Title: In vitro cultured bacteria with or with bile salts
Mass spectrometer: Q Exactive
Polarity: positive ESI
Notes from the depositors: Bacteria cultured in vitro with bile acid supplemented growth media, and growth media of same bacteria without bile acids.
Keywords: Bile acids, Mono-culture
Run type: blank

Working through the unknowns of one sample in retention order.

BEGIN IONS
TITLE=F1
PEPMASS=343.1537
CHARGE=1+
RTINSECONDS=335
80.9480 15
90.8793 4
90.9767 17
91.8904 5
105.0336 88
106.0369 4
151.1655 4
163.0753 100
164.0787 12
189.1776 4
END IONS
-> Ion formula probably C20H23O5+. This ion alone may not settle the call. Estimated probability 0.68.
Peaks:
m/z 105.0336 C7H5O+
m/z 163.0753 C10H11O2+

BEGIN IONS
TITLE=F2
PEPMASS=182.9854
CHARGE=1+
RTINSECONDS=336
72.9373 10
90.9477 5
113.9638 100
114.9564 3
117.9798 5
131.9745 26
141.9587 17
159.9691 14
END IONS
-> Likely inorganic or metal-containing ion. Estimated probability 0.80.

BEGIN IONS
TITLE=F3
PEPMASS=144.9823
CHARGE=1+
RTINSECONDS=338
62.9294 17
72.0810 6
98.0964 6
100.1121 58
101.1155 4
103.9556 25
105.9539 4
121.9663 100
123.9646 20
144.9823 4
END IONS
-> Likely inorganic or metal-containing ion. A better scan would help confirm this. Estimated probability 0.78.

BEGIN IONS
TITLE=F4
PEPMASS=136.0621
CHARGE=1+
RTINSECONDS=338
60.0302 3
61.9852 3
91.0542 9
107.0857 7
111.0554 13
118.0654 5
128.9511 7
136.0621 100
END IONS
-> Ion formula probably C5H6N5+. A better scan would help confirm this.

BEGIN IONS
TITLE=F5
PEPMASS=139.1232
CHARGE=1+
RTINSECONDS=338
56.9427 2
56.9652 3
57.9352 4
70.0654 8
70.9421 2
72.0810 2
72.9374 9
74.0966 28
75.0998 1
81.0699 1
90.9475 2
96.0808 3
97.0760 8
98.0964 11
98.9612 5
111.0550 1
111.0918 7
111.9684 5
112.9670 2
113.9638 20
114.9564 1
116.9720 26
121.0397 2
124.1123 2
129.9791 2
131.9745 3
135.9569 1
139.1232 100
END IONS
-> Ion formula probably C8H15N2+. The call may need more than this one scan.

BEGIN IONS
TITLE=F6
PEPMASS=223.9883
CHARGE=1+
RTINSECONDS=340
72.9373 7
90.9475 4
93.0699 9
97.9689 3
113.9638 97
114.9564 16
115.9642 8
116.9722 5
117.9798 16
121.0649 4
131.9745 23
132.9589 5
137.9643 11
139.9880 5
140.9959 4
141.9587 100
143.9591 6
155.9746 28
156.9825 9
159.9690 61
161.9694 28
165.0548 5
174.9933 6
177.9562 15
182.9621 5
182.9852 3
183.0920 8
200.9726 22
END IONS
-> Likely inorganic or metal-containing ion. Estimated probability 0.80.

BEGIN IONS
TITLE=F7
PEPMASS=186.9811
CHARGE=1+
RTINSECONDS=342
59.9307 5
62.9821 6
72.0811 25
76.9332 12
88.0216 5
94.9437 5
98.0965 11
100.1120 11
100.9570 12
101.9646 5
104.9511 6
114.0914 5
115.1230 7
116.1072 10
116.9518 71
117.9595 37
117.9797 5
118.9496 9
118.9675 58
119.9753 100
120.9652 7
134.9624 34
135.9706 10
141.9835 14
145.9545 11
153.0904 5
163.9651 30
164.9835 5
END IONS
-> Likely inorganic or metal-containing ion. Estimated probability 0.80.

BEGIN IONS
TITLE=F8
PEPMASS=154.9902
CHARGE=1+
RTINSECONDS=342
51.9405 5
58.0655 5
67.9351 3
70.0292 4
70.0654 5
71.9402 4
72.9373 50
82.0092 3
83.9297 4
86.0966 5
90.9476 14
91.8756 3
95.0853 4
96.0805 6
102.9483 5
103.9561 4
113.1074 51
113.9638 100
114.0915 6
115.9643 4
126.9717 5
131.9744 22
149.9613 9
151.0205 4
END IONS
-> Likely inorganic or metal-containing ion. Estimated probability 0.80.
